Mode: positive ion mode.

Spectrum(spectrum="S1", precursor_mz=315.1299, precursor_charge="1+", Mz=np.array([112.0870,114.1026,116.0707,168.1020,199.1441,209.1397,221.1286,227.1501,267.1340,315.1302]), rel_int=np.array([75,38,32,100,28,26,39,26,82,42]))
By mass alone: 116.0707 C5H10NO2+, 114.1026 C5H12N3+, 112.0870 C5H10N3+. Formula: undetermined. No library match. Eluted at 0.6 min.

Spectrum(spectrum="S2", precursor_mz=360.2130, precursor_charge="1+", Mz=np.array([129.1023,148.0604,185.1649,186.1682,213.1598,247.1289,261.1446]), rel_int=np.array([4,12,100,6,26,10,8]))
Ion C16H30N3O6+, likely [M+H]+ of C16H29N3O6; structure open. Likely class: Polypeptides. (p = 0.99). Eluted at 0.6 min.
Chance of each structure for C16H29N3O6 [M+H]+: Leu-Val-Glu, CC(C)CC(N)C(=O)NC(C(=O)NC(CCC(=O)O)C(=O)O)C(C)C, p=7%; Ile-Val-Glu, CCC(C)C(N)C(=O)NC(C(=O)NC(CCC(=O)O)C(=O)O)C(C)C, p=5%; other, p=88%

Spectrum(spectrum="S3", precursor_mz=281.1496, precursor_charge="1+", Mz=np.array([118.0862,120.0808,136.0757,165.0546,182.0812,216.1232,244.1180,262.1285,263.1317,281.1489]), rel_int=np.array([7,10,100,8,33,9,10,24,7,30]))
[M+H]+ of C14H20N2O4; a weak lead is Tyrosyl-Valine, CC(C)C(NC(=O)C(N)Cc1ccc(O)cc1)C(=O)O or something close to it. Likely class: Carboxylic acids and derivatives. (p = 0.53). Eluted at 0.6 min.

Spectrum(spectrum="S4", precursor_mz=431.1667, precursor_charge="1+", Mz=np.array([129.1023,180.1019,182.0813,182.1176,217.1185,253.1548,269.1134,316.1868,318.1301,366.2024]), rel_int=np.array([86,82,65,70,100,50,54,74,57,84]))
Neutral losses: C6H10O5 to 269.1134. Ion C18H27N2O10+, likely [M+H]+ of C18H26N2O10; structure open. A better scan would help confirm this. (p = 0.91). Eluted at 0.6 min.

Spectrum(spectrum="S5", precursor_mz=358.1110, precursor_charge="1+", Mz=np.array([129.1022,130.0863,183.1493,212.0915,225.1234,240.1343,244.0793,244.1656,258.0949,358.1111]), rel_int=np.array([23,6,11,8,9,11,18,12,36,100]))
Ion formula probably C13H21NNaO9+. (p = 0.75). Eluted at 0.6 min.

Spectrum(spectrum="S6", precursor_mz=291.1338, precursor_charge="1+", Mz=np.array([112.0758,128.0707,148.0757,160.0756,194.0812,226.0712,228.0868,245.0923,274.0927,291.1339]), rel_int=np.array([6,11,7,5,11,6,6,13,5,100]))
Neutral losses: C2H6O to 245.0923. Ion C15H19N2O4+, likely [M+H]+ of C15H18N2O4; structure open. A better scan would help confirm this. (p = 0.84). Eluted at 0.6 min.
Chance of each structure for C15H18N2O4 [M+H]+: 2-(butanoylamino)-3-(5-hydroxy-1H-indol-3-yl)propanoic acid, CCCC(=O)NC(Cc1c[nH]c2ccc(O)cc12)C(=O)O, p=23%; other, p=77%

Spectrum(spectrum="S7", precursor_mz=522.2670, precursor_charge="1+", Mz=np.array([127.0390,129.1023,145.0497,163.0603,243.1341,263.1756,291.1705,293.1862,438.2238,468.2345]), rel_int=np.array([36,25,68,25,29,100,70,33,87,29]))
Neutral losses: 3 H2O to 468.2345. By mass alone: 163.0603 C6H11O5+, 145.0497 C6H9O4+, 129.1023 C6H13N2O+, 127.0390 C6H7O3+. Formula: undetermined. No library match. Eluted at 0.7 min.

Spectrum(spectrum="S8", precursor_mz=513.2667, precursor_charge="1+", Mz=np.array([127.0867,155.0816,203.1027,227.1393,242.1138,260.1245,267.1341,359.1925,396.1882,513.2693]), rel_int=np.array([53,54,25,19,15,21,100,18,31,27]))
[M+H]+ of C22H36N6O8; a weak lead is CC(C)C(NC(=O)C1CCCN1C(=O)CN)C(=O)NCC(=O)N1CCCC1C(=O)NC(CO)C(=O)O or something close to it. A better scan would help confirm this. (p = 0.66). Eluted at 0.7 min.
Chance of each structure for C22H36N6O8 [M+H]+: CC(C)C(NC(=O)C1CCCN1C(=O)CN)C(=O)NCC(=O)N1CCCC1C(=O)NC(CO)C(=O)O, p=66%; other, p=34%

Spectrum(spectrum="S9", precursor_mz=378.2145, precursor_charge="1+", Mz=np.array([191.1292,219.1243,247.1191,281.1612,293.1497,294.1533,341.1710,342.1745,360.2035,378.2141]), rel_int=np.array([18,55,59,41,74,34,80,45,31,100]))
Neutral losses: H2O to 360.2035. Ion formula probably C18H28N5O4+. (p = 0.89). Eluted at 0.7 min.

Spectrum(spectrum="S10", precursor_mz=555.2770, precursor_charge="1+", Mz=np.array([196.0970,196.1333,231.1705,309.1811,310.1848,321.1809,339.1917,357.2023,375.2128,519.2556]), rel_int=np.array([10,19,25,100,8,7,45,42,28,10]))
Neutral losses: 2 H2O to 519.2556, C6H12O6 to 375.2128, C12H20O10 to 231.1705. Formula: undetermined. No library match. Eluted at 0.7 min.

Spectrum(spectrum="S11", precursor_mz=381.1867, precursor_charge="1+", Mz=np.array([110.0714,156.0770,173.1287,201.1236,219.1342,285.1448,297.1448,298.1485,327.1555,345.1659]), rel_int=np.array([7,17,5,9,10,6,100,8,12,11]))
Neutral losses: 2 H2O to 345.1659, 3 H2O to 327.1555. Ion C15H29N2O9+, likely [M+H]+ of C15H28N2O9; structure open. (p = 0.86). Eluted at 0.7 min.

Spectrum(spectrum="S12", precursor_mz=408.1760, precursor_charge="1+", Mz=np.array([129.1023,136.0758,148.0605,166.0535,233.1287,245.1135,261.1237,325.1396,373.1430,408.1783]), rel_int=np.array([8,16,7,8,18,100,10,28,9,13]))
[M+H]+ of C19H25N3O7; a weak lead is Tyr-Pro-Glu, NC(Cc1ccc(O)cc1)C(=O)N1CCCC1C(=O)NC(CCC(=O)O)C(=O)O or something close to it. (p = 0.52). Eluted at 0.8 min.
Chance of each structure for C19H25N3O7 [M+H]+: Tyr-Pro-Glu, NC(Cc1ccc(O)cc1)C(=O)N1CCCC1C(=O)NC(CCC(=O)O)C(=O)O, p=34%; other, p=66%

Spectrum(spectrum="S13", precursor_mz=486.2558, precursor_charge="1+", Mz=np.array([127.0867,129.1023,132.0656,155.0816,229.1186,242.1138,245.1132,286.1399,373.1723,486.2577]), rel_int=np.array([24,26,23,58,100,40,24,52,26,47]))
Ion formula probably C21H36N5O8+. (p = 0.53). Eluted at 0.8 min.

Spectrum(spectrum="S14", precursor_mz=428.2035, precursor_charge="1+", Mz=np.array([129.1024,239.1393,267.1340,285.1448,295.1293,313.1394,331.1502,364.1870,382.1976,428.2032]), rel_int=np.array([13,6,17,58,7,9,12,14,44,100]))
Neutral losses: CH2O2 to 382.1976, CH2O2 + H2O to 364.1870. Ion C19H30N3O8+, likely [M+H]+ of C19H29N3O8; structure open. (p = 0.83). Eluted at 0.8 min.

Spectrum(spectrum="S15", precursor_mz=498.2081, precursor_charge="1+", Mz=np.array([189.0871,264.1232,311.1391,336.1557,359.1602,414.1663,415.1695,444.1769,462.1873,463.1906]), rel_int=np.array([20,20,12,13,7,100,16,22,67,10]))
Neutral losses: 2 H2O to 462.1873, 3 H2O to 444.1769, C6H10O5 to 336.1557. Ion C22H32N3O10+, likely [M+H]+ of C22H31N3O10; structure open. (p = 0.84). Eluted at 0.9 min.

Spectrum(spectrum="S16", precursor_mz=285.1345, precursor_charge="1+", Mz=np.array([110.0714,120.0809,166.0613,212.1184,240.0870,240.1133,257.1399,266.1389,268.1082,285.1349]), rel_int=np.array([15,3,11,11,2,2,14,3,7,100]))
Neutral losses: NH3 to 268.1082, CO to 257.1399, CH3NO to 240.1133. [M+H]+ of C15H16N4O2; a weak lead is CYCLO(-HIS-PHE), O=C1NC(Cc2cnc[nH]2)C(=O)NC1Cc1ccccc1 or something close to it. Likely class: Carboxylic acids and derivatives. (p = 0.64). Eluted at 0.9 min.
Chance of each structure: CYCLO(-HIS-PHE), O=C1NC(Cc2cnc[nH]2)C(=O)NC1Cc1ccccc1 as [M+H]+, p=64%; Phe-his, NC(Cc1ccccc1)C(=O)NC(Cc1cnc[nH]1)C(=O)O as [M+H-H2O]+, p=7%; other, p=29%

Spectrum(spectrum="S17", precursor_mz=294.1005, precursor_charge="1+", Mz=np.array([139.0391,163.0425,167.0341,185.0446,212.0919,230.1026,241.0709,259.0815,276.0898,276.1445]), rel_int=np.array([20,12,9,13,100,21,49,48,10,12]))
Neutral losses: H2O to 276.0898. Formula: undetermined. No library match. Eluted at 0.9 min.

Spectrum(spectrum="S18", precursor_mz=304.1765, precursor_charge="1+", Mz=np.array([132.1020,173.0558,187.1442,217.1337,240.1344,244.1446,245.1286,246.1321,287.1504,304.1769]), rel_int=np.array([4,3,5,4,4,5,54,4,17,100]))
Neutral losses: NH3 to 287.1504. [M+H]+ of C15H21N5O2; a weak lead is N=C(N)NCCCC1NC(=O)C(Cc2ccccc2)NC1=O or something close to it. (p = 0.63). Eluted at 0.9 min.
Chance of each structure for C15H21N5O2 [M+H]+: N=C(N)NCCCC1NC(=O)C(Cc2ccccc2)NC1=O, p=63%; other, p=37%

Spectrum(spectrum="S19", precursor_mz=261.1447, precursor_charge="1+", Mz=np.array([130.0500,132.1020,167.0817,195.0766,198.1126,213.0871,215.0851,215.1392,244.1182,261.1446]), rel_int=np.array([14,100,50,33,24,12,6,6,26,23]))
Neutral losses: NH3 to 244.1182, C5H7NO3 to 132.1020. Likely gamma-Glutamylleucine, CC(C)CC(NC(=O)CCC(N)C(=O)O)C(=O)O or a close isomer (C11H20N2O5, [M+H]+). (p = 0.71). Eluted at 1.0 min.
Chance of each structure for C11H20N2O5 [M+H]+: gamma-Glutamylleucine, CC(C)CC(NC(=O)CCC(N)C(=O)O)C(=O)O, p=28%; gamma-Glu-Ile, CCC(C)C(NC(=O)CCC(N)C(=O)O)C(=O)O, p=9%; other, p=63%

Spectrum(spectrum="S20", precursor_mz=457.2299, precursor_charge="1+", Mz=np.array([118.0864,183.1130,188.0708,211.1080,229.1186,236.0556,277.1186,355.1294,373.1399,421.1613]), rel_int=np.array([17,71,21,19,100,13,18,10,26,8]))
Ion formula probably C20H33N4O8+. (p = 0.51). Eluted at 1.0 min.

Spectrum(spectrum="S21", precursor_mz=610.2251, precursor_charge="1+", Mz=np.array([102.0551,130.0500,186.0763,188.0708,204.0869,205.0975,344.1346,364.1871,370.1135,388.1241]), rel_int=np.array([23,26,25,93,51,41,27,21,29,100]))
By mass alone: 130.0500 C5H8NO3+, 102.0551 C4H8NO2+. Candidate ion formulas, none certain: C27H36N3O13+ (100% of fragment height). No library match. Eluted at 1.1 min.

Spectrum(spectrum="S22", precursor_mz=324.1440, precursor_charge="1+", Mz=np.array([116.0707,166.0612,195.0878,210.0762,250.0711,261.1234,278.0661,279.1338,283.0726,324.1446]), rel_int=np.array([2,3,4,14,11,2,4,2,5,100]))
Ion formula probably C16H22NO6+. This spectrum alone may not be enough to confirm it. (p = 0.71). Eluted at 1.1 min.

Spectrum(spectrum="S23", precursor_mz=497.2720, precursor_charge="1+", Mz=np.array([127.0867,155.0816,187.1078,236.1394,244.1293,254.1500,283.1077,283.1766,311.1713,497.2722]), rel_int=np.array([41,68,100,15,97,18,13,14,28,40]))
Likely CC(NC(=O)C1CCCN1C(=O)CNC(=O)C(NC(=O)C1CCCN1C(=O)CN)C(C)C)C(=O)O or a close isomer (C22H36N6O7, [M+H]+). (p = 0.74). Eluted at 1.3 min.
Chance of each structure for C22H36N6O7 [M+H]+: CC(NC(=O)C1CCCN1C(=O)CNC(=O)C(NC(=O)C1CCCN1C(=O)CN)C(C)C)C(=O)O, p=74%; other, p=26%

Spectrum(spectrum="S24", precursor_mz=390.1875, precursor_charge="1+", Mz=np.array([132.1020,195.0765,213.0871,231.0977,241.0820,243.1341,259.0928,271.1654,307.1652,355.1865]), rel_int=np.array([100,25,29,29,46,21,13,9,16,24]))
[M+H]+ of C16H27N3O8; a weak lead is Glu-Ile-Glu, CCC(C)C(NC(=O)C(N)CCC(=O)O)C(=O)NC(CCC(=O)O)C(=O)O or something close to it. (p = 0.51). Eluted at 1.3 min.

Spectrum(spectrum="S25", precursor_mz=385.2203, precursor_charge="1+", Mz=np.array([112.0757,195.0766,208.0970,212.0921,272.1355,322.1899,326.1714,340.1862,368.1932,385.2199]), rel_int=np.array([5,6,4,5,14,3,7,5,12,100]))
Neutral losses: NH3 to 368.1932. By mass alone: 112.0757 C6H10NO+. Formula: undetermined. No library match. Eluted at 1.3 min.

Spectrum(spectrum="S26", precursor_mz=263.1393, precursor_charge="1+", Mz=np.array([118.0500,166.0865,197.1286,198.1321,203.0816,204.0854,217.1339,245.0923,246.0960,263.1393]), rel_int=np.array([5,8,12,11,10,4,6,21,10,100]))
Neutral losses: CH2O2 to 217.1339. Ion formula probably C14H19N2O3+. Eluted at 1.4 min.

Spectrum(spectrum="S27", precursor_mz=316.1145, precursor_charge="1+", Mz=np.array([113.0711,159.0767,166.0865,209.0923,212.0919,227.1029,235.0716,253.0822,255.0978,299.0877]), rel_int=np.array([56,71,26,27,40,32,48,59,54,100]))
Neutral losses: NH3 to 299.0877. Ion C12H18N3O7+, likely [M+H]+ of C12H17N3O7; structure open. Likely class: Carboxylic acids and derivatives. (p = 0.85). Eluted at 1.4 min.

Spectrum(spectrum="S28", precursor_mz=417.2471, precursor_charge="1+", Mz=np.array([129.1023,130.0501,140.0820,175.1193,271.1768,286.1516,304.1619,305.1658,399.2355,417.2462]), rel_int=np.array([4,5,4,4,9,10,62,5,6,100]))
Ion formula probably C17H33N6O6+. (p = 0.76). Eluted at 1.4 min.

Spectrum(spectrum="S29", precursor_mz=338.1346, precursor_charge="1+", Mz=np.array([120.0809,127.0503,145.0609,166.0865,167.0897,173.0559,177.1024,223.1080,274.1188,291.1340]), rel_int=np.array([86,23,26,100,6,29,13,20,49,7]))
Neutral losses: CH2O2 + H2O to 274.1188. [M+H]+ of C15H19N3O6; a weak lead is Asp-Gly-Phe, NC(CC(=O)O)C(=O)NCC(=O)NC(Cc1ccccc1)C(=O)O or something close to it. (p = 0.64). Eluted at 1.4 min.
Chance of each structure for C15H19N3O6 [M+H]+: Asp-Gly-Phe, NC(CC(=O)O)C(=O)NCC(=O)NC(Cc1ccccc1)C(=O)O, p=64%; other, p=36%

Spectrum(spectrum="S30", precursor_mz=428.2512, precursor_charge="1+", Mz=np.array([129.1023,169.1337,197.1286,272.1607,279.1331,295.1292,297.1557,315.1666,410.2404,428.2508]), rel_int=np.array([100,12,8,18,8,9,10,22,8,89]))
Ion C19H34N5O6+, likely [M+H]+ of C19H33N5O6; structure open. (p = 0.82). Eluted at 1.4 min.

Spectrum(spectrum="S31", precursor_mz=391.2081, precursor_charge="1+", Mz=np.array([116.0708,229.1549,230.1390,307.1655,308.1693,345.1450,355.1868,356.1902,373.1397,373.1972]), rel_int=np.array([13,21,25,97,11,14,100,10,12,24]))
Neutral losses: H2O to 373.1972, 2 H2O to 355.1868, C6H10O5 to 229.1549. Ion formula probably C17H31N2O8+. (p = 0.76). Eluted at 1.5 min.

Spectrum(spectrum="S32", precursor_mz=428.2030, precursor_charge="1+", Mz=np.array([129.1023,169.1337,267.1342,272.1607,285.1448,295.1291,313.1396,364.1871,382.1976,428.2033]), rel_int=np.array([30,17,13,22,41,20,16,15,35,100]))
Neutral losses: CH2O2 to 382.1976, CH2O2 + H2O to 364.1871. Ion formula probably C19H30N3O8+. (p = 0.82). Eluted at 1.5 min.

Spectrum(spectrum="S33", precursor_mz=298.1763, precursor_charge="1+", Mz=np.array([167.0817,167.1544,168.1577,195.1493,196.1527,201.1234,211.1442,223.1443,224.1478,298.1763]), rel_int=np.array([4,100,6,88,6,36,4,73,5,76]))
Neutral losses: C2H5NO2 to 223.1443. Ion formula probably C14H24N3O4+. (p = 0.52). Eluted at 1.5 min.

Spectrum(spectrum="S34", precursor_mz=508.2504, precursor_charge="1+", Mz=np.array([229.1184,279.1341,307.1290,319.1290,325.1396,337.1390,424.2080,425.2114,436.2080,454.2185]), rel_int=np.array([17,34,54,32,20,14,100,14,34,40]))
Neutral losses: 3 H2O to 454.2185. Formula: undetermined. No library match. Eluted at 1.5 min.

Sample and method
Organism: Streptomyces sp. BK208
Instrument: Q Exactive
Medium: R2A
Strain: Streptomyces sp. BK208
Material: culture supernatant
Extract: methanol-water (1:1)
Method: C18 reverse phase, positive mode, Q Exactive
Title: Populus trees 153 microbial isolates
